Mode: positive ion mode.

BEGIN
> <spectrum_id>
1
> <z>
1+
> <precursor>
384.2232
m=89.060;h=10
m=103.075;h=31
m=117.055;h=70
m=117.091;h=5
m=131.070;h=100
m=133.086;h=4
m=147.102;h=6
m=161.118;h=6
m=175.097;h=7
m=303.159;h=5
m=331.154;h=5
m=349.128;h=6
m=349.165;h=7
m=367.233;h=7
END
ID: C16H34NO9+; most likely C16H30O9 as [M+NH4]+. No structure assigned. (p = 0.73). RT 340 s.
Annotated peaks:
175.097 C8H15O4+
161.118 C8H17O3+
147.102 C7H15O3+
133.086 C6H13O3+
131.070 C6H11O3+
117.091 C6H13O2+
117.055 C5H9O3+
103.075 C5H11O2+
89.060 C4H9O2+
Chance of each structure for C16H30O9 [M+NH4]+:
CCOC(=O)COCCOCCOCCOCCOCC(=O)OCC: 0.09
COC(=O)CCOCCOCCOCCOCCOCCC(=O)OC: 0.04
none of these: 0.87

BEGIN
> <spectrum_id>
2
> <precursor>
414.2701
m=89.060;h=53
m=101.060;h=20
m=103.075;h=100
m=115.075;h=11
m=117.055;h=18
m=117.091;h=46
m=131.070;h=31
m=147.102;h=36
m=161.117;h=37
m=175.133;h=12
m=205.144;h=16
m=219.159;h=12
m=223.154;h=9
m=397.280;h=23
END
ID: C18H40NO9+; most likely C18H36O9 as [M+NH4]+. No structure assigned. (p = 0.83). RT 343 s.
Annotated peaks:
223.154 C10H23O5+ (C8H17NO4 lost)
219.159 C11H23O4+ (C7H17NO5 lost)
205.144 C10H21O4+
175.133 C9H19O3+
161.117 C8H17O3+
147.102 C7H15O3+
131.070 C6H11O3+
117.091 C6H13O2+
117.055 C5H9O3+
115.075 C6H11O2+
103.075 C5H11O2+
101.060 C5H9O2+
89.060 C4H9O2+

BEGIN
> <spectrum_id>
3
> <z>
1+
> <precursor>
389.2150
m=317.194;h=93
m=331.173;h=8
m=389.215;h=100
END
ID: C17H34NaO8+; most likely C17H34O8 as [M+Na]+. No structure assigned. A better scan would help confirm this. (p = 0.83). RT 346 s.
Annotated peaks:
389.215 C17H34NaO8+ precursor
331.173 C14H28NaO7+ (C3H6O lost)
317.194 C14H30NaO6+ (C3H4O2 lost)
Chance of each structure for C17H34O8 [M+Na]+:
CCCCOCCOCCOCCOCCOCCOCCC(=O)O: 0.19
CC(O)COC(C)COC(C)COC(C)COC(C)COCC(=O)O (in silico): 0.05
none of these: 0.76

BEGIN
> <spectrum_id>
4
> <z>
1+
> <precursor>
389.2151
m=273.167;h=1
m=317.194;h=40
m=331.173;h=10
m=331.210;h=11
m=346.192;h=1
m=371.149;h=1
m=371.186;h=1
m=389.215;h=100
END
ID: C17H34NaO8+; most likely C17H34O8 as [M+Na]+. No structure assigned. (p = 0.88). RT 352 s.
Annotated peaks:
389.215 C17H34NaO8+ precursor
331.210 C15H32NaO6+ (C2H2O2 lost)
331.173 C14H28NaO7+ (C3H6O lost)
317.194 C14H30NaO6+ (C3H4O2 lost)
Chance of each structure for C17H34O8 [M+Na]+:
CCCCOCCOCCOCCOCCOCCOCCC(=O)O: 0.23
CC(O)COC(C)COC(C)COC(C)COC(C)COCC(=O)O (in silico): 0.07
none of these: 0.70

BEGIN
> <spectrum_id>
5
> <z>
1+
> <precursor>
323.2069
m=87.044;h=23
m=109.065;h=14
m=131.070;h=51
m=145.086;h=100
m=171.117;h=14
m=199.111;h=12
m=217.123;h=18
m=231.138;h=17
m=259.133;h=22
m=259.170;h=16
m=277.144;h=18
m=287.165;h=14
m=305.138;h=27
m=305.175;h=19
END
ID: Tentative formulas, best first: C15H31O7+, score 0.13. Fragments with one fitting formula: 145.086 C7H13O3+, 131.070 C6H11O3+, 109.065 C7H9O+, 87.044 C4H7O2+. RT 360 s.

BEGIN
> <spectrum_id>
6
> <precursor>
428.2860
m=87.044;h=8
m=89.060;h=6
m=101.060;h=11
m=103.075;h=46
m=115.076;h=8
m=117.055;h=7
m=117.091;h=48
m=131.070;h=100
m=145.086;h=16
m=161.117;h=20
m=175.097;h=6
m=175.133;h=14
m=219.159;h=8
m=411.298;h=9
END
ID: C19H42NO9+; most likely C19H38O9 as [M+NH4]+. No structure assigned. (p = 0.82). RT 377 s.
Annotated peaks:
219.159 C11H23O4+
175.133 C9H19O3+
175.097 C8H15O4+
161.117 C8H17O3+
145.086 C7H13O3+
131.070 C6H11O3+
117.091 C6H13O2+
117.055 C5H9O3+
115.076 C6H11O2+
103.075 C5H11O2+
101.060 C5H9O2+
89.060 C4H9O2+
87.044 C4H7O2+
Chance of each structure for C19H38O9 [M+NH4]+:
COC(=O)CCOCCOCCOCCOCCOCCOCCOC(C)C: 0.17
CCOCCOCCOCCOCCOCCOCCOCCC(=O)OCC: 0.14
none of these: 0.69

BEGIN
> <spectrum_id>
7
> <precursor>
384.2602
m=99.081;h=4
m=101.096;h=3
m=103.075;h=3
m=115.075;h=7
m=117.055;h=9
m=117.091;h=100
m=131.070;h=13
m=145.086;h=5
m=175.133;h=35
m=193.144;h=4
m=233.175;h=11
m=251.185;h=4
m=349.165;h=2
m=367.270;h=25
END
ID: C17H38NO8+; most likely C17H34O8 as [M+NH4]+. No structure assigned. A better scan would help confirm this. (p = 0.86). RT 379 s.
Annotated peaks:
251.185 C12H27O5+ (C5H11NO3 lost)
233.175 C12H25O4+ (C5H13NO4 lost)
175.133 C9H19O3+
145.086 C7H13O3+
131.070 C6H11O3+
117.091 C6H13O2+
117.055 C5H9O3+
115.075 C6H11O2+
99.081 C6H11O+

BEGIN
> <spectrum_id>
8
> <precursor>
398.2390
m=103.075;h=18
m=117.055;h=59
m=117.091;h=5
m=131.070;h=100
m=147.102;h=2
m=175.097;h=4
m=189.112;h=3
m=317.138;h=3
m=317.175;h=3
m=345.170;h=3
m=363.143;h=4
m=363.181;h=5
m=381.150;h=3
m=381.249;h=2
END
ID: C17H36NO9+; most likely C17H32O9 as [M+NH4]+. No structure assigned. (p = 0.72). RT 381 s.
Annotated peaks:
131.070 C6H11O3+
117.091 C6H13O2+
117.055 C5H9O3+
103.075 C5H11O2+

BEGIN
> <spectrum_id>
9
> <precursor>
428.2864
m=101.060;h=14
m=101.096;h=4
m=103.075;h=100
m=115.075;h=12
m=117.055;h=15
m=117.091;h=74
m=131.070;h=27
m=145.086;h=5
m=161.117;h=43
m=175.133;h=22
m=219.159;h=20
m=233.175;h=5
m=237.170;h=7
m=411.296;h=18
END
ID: Best ion formula, uncertain: C19H42NO9+. (p = 0.59). RT 383 s.
Annotated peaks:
237.170 C11H25O5+ (C8H17NO4 lost)
233.175 C12H25O4+ (C7H17NO5 lost)
219.159 C11H23O4+
175.133 C9H19O3+
161.117 C8H17O3+
145.086 C7H13O3+
131.070 C6H11O3+
117.091 C6H13O2+
117.055 C5H9O3+
115.075 C6H11O2+
103.075 C5H11O2+
101.096 C6H13O+
101.060 C5H9O2+

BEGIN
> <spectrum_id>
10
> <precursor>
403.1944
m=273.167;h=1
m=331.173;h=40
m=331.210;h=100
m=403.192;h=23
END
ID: C17H32NaO9+; most likely C17H32O9 as [M+Na]+. No structure assigned. Likely class: Carboxylic acids and derivatives. (p = 0.84). RT 384 s.
Annotated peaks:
403.192 C17H32NaO9+ precursor
331.210 C15H32NaO6+ (C2O3 lost)
331.173 C14H28NaO7+ (C3H4O2 lost)
Chance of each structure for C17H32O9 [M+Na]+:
C=COCCOCCOCCOCCOCCOCCOCCC(=O)O: 0.43
C=CCOCCOCCOCCOCCOCCOCCOCC(=O)O: 0.20
none of these: 0.37

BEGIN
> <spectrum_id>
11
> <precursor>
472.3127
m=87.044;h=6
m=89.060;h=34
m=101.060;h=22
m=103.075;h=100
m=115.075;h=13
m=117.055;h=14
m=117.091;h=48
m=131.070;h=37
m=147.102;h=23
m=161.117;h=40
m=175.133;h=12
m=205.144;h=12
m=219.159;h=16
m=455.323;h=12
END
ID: Tentative formulas, best first: C21H46NO10+, score 0.09. Fragments with one fitting formula: 161.117 C8H17O3+, 147.102 C7H15O3+, 131.070 C6H11O3+, 117.091 C6H13O2+, 117.055 C5H9O3+, 115.075 C6H11O2+, 103.075 C5H11O2+, 101.060 C5H9O2+, 89.060 C4H9O2+, 87.044 C4H7O2+. RT 386 s.

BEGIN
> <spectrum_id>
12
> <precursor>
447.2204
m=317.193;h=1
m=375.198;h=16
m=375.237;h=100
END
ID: C19H36NaO10+; most likely C19H36O10 as [M+Na]+. No structure assigned. Another ion of the same compound would help confirm this. (p = 0.90). RT 389 s.
Annotated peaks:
375.198 C16H32NaO8+ (C3H4O2 lost)

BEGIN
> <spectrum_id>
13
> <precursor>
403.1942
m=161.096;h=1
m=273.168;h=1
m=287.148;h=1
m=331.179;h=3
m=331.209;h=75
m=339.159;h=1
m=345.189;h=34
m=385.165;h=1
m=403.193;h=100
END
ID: Best ion formula, uncertain: C17H32NaO9+. Another ion of the same compound would help confirm this. (p = 0.63). RT 392 s.
Annotated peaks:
403.193 C17H32NaO9+ precursor
345.189 C15H30NaO7+ (C2H2O2 lost)
331.209 C15H32NaO6+ (C2O3 lost)

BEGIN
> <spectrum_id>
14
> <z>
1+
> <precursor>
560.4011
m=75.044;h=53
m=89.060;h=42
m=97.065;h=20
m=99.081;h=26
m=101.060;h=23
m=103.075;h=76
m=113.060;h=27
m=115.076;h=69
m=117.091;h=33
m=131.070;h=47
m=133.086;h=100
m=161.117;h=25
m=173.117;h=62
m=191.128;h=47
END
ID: Best ion formula, uncertain: C26H58NO11+. (p = 0.56). RT 394 s.
Annotated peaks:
191.128 C9H19O4+
173.117 C9H17O3+
161.117 C8H17O3+
133.086 C6H13O3+
131.070 C6H11O3+
117.091 C6H13O2+
115.076 C6H11O2+
113.060 C6H9O2+
103.075 C5H11O2+
101.060 C5H9O2+
99.081 C6H11O+
97.065 C6H9O+
89.060 C4H9O2+
75.044 C3H7O2+

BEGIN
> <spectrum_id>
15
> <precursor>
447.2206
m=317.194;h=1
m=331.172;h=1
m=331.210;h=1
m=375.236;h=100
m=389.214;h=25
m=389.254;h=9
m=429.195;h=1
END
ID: C19H36NaO10+; most likely C19H36O10 as [M+Na]+. No structure assigned. Another ion of the same compound would help confirm this. (p = 0.84). RT 397 s.
Annotated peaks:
389.214 C17H34NaO8+ (C2H2O2 lost)
375.236 C17H36NaO7+ (C2O3 lost)

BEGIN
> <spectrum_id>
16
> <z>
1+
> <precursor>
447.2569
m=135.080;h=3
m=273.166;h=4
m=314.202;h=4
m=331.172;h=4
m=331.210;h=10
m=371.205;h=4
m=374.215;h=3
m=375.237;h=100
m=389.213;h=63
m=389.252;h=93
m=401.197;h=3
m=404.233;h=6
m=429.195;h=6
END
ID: Tentative formulas, best first: C26H39O4S+, score 0.23. RT 400 s.

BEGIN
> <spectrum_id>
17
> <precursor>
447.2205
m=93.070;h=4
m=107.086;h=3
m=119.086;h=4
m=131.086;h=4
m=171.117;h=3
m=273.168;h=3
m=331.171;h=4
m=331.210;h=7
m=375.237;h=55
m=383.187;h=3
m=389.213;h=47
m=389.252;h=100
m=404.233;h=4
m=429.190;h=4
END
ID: Best ion formula, uncertain: C19H36NaO10+. Another ion of the same compound would help confirm this. RT 404 s.

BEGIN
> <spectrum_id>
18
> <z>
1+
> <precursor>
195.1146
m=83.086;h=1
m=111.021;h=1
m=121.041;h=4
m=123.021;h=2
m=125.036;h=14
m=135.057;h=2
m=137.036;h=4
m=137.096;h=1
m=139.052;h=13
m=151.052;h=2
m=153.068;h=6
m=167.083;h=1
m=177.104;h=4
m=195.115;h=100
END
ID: [M+H]+ of C8H19O3P; a weak lead is Octylphosphonic acid, CCCCCCCCP(=O)(O)O or something close to it. Likely class: Organic phosphonic acids and derivatives. (p = 0.63). RT 408 s.
Annotated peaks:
195.115 C8H20O3P+ precursor
167.083 C6H16O3P+ (C2H4 lost)
153.068 C5H14O3P+ (C3H6 lost)
151.052 C5H12O3P+ (C3H8 lost)
139.052 C4H12O3P+ (C4H8 lost)
137.036 C4H10O3P+ (C4H10 lost)
125.036 C3H10O3P+ (C5H10 lost)
123.021 C3H8O3P+ (C5H12 lost)
111.021 C2H8O3P+ (C6H12 lost)
83.086 C6H11+ (C2H9O3P lost)
Chance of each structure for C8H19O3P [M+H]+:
Octylphosphonic acid, CCCCCCCCP(=O)(O)O: 0.43
none of these: 0.57

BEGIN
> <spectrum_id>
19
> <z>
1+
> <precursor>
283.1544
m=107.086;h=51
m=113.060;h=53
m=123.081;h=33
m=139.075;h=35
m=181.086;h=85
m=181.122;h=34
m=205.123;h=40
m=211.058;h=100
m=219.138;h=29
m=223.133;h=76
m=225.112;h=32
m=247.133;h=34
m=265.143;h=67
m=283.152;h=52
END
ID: C15H23O5+; most likely C15H22O5 as [M+H]+. No structure assigned. (p = 0.92). RT 410 s.
Annotated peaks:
283.152 C15H23O5+ precursor
265.143 C15H21O4+ (H2O lost)
247.133 C15H19O3+ (2 H2O lost)
225.112 C12H17O4+ (C3H6O lost)
223.133 C13H19O3+ (C2H4O2 lost)
219.138 C14H19O2+ (CH2O2 + H2O lost)
205.123 C13H17O2+ (C2H6O3 lost)
181.122 C11H17O2+ (C4H6O3 lost)
181.086 C10H13O3+ (C5H10O2 lost)
139.075 C8H11O2+ (C7H12O3 lost)
123.081 C8H11O+ (C7H12O4 lost)
113.060 C6H9O2+ (C9H14O3 lost)
107.086 C8H11+ (C7H12O5 lost)

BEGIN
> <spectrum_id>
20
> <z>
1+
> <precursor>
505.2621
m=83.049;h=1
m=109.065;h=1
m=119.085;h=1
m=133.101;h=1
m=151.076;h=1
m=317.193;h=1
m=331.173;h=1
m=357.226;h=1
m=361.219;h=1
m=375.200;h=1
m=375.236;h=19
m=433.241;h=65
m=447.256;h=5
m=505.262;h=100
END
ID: C22H42NaO11+; most likely C22H42O11 as [M+Na]+. No structure assigned. Likely class: Carboxylic acids and derivatives. (p = 0.89). RT 416 s.
Annotated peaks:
505.262 C22H42NaO11+ precursor
447.256 C20H40NaO9+ (C2H2O2 lost)
433.241 C19H38NaO9+ (C3H4O2 lost)
375.236 C17H36NaO7+ (C5H6O4 lost)
Chance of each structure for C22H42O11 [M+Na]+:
C=CCOCCOCCOCCOCCOCCOCCOCCOCCOCCC(=O)O: 0.46
O=C(O)CCOCCOCCOCCOCCOCCOCCOCCOC1CCCCO1: 0.06
none of these: 0.48

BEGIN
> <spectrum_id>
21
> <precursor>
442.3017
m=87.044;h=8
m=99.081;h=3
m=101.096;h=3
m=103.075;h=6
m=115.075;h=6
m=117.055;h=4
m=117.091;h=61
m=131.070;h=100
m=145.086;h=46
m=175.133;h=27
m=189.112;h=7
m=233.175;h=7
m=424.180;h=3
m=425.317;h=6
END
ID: Tentative formulas, best first: C20H44NO9+, score 0.75. The first would be C20H40O9 as [M+NH4]+. Assuming C20H44NO9+: main product ions: 233.175 C12H25O4+, 189.112 C9H17O4+, 175.133 C9H19O3+, 145.086 C7H13O3+, 131.070 C6H11O3+, 117.091 C6H13O2+, 117.055 C5H9O3+, 115.075 C6H11O2+, 103.075 C5H11O2+, 87.044 C4H7O2+. RT 417 s.

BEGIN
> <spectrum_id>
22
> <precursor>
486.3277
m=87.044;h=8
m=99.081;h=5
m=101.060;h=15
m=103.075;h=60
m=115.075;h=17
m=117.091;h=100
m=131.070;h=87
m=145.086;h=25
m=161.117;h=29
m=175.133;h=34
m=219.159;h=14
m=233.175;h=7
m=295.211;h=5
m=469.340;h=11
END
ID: C22H48NO10+; most likely C22H44O10 as [M+NH4]+. No structure assigned. (p = 0.75). RT 420 s.
Annotated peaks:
295.211 C14H31O6+ (C8H17NO4 lost)
233.175 C12H25O4+
219.159 C11H23O4+
175.133 C9H19O3+
161.117 C8H17O3+
145.086 C7H13O3+
131.070 C6H11O3+
117.091 C6H13O2+
115.075 C6H11O2+
103.075 C5H11O2+
101.060 C5H9O2+
99.081 C6H11O+
87.044 C4H7O2+

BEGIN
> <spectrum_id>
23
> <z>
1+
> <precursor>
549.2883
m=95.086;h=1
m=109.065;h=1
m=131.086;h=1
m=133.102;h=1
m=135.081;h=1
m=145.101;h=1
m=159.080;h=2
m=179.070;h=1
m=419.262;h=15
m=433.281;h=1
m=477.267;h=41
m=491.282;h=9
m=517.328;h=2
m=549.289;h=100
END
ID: C24H46NaO12+; most likely C24H46O12 as [M+Na]+. No structure assigned. Another ion of the same compound would help confirm this. (p = 0.90). RT 421 s.
Annotated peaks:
549.289 C24H46NaO12+ precursor
491.282 C22H44NaO10+ (C2H2O2 lost)
477.267 C21H42NaO10+ (C3H4O2 lost)
419.262 C19H40NaO8+ (C5H6O4 lost)

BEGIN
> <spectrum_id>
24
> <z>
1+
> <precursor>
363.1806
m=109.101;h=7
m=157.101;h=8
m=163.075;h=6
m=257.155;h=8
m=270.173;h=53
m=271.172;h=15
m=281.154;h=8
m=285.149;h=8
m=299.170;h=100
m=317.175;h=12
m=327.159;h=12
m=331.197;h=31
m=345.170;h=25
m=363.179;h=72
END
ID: C20H27O6+; most likely C20H26O6 as [M+H]+. No structure assigned. Much of the strong signal is not assigned to this ion. RT 422 s.

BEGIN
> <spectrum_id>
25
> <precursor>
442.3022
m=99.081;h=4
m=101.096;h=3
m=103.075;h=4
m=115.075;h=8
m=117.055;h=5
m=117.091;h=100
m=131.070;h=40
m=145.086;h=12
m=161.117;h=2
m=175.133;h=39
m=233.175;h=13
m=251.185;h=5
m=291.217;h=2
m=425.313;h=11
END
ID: C20H44NO9+; most likely C20H40O9 as [M+NH4]+. No structure assigned. A better scan would help confirm this. (p = 0.74). RT 423 s.
Annotated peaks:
251.185 C12H27O5+ (C8H17NO4 lost)
233.175 C12H25O4+
175.133 C9H19O3+
145.086 C7H13O3+
131.070 C6H11O3+
117.091 C6H13O2+
117.055 C5H9O3+
115.075 C6H11O2+
103.075 C5H11O2+

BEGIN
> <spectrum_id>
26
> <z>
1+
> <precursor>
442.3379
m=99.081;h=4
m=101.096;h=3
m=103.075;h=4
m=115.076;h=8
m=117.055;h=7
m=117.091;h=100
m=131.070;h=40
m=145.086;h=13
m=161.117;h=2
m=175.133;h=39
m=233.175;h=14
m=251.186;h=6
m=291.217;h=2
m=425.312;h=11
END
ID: [M+NH4]+ of C21H44O8; a weak lead is PPG (7), CC(O)COC(C)COC(C)COC(C)COC(C)COC(C)COC(C)CO or something close to it. Likely class: Organooxygen compounds. (p = 0.67). RT 424 s.
Annotated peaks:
425.312 C21H45O8+ (NH3 lost)
251.186 C12H27O5+ (C9H21NO3 lost)
233.175 C12H25O4+
175.133 C9H19O3+
145.086 C7H13O3+
131.070 C6H11O3+
117.091 C6H13O2+
117.055 C5H9O3+
115.076 C6H11O2+
103.075 C5H11O2+
99.081 C6H11O+
Chance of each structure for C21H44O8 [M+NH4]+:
PPG (7), CC(O)COC(C)COC(C)COC(C)COC(C)COC(C)COC(C)CO: 0.41
OCCCOCCCOCCCOCCCOCCCOCCCOCCCO: 0.16
none of these: 0.43

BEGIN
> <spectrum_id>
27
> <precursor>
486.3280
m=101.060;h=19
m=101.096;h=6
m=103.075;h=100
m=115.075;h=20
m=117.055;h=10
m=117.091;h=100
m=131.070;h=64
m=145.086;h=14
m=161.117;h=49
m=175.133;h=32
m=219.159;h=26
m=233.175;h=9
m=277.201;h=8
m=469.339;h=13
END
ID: C22H48NO10+; most likely C22H44O10 as [M+NH4]+. No structure assigned. (p = 0.75). RT 425 s.
Annotated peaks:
277.201 C14H29O5+
233.175 C12H25O4+
219.159 C11H23O4+
175.133 C9H19O3+
161.117 C8H17O3+
145.086 C7H13O3+
131.070 C6H11O3+
117.091 C6H13O2+
117.055 C5H9O3+
115.075 C6H11O2+
103.075 C5H11O2+
101.096 C6H13O+
101.060 C5H9O2+

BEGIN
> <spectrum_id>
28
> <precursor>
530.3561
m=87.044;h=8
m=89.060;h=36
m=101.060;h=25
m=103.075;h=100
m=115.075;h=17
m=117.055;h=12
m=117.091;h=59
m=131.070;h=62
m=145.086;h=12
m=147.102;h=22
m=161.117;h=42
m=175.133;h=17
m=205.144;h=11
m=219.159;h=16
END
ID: Fragments with one fitting formula: 161.117 C8H17O3+, 147.102 C7H15O3+, 145.086 C7H13O3+, 131.070 C6H11O3+, 117.091 C6H13O2+, 117.055 C5H9O3+, 115.075 C6H11O2+, 103.075 C5H11O2+, 101.060 C5H9O2+, 89.060 C4H9O2+, 87.044 C4H7O2+. RT 427 s.

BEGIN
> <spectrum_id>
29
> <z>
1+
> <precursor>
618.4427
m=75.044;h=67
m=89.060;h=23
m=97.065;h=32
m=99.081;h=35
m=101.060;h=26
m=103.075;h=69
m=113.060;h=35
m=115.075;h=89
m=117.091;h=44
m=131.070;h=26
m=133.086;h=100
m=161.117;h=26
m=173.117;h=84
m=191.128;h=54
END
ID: Best ion formula, uncertain: C29H64NO12+. (p = 0.53). RT 428 s.
Annotated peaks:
191.128 C9H19O4+
173.117 C9H17O3+
161.117 C8H17O3+
133.086 C6H13O3+
131.070 C6H11O3+
117.091 C6H13O2+
115.075 C6H11O2+
113.060 C6H9O2+
103.075 C5H11O2+
101.060 C5H9O2+
99.081 C6H11O+
97.065 C6H9O+
89.060 C4H9O2+
75.044 C3H7O2+

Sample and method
Source given for the study: environmental samples
Mass spectrometer: Q Exactive
Sample: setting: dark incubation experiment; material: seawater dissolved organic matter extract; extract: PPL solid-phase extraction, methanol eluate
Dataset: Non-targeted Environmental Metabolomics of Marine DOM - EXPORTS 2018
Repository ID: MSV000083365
